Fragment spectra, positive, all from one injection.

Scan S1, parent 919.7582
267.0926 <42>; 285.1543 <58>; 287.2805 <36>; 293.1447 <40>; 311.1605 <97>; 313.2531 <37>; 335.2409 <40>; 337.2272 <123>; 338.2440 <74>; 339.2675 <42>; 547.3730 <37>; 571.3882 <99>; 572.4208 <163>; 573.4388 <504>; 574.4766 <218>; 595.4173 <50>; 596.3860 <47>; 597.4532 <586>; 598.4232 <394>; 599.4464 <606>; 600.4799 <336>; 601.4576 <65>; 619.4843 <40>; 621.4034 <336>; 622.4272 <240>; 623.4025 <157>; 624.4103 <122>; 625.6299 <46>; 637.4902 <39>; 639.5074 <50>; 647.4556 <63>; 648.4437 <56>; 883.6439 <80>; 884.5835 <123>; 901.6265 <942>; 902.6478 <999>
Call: Best ion formula, uncertain: C59H100NO6+. The selected precursor is its M+1 isotope peak. Elutes at 1197 s.

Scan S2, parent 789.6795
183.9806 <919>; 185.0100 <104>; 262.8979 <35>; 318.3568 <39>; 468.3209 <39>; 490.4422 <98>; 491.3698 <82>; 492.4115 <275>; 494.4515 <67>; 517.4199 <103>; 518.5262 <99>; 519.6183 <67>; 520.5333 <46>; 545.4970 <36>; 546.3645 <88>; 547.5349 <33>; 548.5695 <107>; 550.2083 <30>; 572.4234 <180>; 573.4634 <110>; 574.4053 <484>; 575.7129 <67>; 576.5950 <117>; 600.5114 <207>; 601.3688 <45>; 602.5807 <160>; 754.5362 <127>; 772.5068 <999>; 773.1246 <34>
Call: Best ion formula, uncertain: C49H90NO6+. The selected precursor is its M+1 isotope peak. Elutes at 1201 s.

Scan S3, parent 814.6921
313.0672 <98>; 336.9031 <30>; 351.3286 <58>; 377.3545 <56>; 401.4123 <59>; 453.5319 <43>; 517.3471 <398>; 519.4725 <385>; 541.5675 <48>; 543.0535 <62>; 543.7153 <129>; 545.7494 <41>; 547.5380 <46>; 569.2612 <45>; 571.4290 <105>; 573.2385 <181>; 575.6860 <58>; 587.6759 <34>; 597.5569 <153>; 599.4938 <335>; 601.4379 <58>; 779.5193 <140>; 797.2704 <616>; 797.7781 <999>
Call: Best ion formula, uncertain: C51H92NO6+. Some main peaks are unassigned, so the spectrum may be mixed. Elutes at 1205 s.

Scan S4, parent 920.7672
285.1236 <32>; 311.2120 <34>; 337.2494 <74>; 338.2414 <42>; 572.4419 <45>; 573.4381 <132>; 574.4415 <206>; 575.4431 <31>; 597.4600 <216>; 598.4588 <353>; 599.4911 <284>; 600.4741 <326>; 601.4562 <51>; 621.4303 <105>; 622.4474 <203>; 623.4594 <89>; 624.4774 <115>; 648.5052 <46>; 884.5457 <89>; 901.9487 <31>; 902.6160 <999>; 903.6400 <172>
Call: Best ion formula, uncertain: C59H102NO6+. Elutes at 1207 s.
Assigned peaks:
- 337.2494: C24H33O+
- 574.4415: C35H60NO5+
- 622.4474: C39H60NO5+

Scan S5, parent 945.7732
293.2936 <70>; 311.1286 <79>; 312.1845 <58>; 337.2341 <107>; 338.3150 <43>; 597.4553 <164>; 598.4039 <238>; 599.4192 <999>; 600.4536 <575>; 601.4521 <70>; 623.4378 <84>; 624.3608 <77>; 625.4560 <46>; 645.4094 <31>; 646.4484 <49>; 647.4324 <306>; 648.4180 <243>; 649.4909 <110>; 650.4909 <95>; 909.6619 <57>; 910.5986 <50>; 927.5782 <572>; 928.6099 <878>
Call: Best ion formula, uncertain: C61H102NO6+. The selected precursor is its M+1 isotope peak. Elutes at 1211 s.

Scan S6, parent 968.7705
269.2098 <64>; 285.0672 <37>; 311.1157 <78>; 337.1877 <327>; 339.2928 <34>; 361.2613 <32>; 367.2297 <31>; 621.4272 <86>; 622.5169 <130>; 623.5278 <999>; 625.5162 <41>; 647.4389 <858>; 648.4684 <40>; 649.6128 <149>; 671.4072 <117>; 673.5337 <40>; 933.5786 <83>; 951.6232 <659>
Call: Best ion formula, uncertain: C63H102NO6+. This scan alone may not settle the call. Some main peaks are unassigned, so the spectrum may be mixed. Elutes at 1212 s.

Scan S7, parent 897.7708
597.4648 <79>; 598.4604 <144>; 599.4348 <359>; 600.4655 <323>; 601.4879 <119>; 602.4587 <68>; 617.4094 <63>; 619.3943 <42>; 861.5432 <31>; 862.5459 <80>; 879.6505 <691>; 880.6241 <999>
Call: Best ion formula, uncertain: C57H102NO6+. The selected precursor is its M+1 isotope peak. Elutes at 1232 s.

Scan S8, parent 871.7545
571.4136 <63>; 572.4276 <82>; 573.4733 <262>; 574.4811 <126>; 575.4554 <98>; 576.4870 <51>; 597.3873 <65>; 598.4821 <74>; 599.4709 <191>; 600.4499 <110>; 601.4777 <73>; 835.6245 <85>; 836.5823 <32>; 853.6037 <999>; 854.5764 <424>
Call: Best ion formula, uncertain: C55H100NO6+. The selected precursor is its M+1 isotope peak. Elutes at 1244 s.

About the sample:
Source: Mus musculus
Instrument: LTQ-FT Thermo Scientific
Run details: treatment: fasted, normal chow diet; method: TG positive mode LC-MS, LTQ ion trap; material: hepatocyte lipid droplets; genotype: wild type
Project: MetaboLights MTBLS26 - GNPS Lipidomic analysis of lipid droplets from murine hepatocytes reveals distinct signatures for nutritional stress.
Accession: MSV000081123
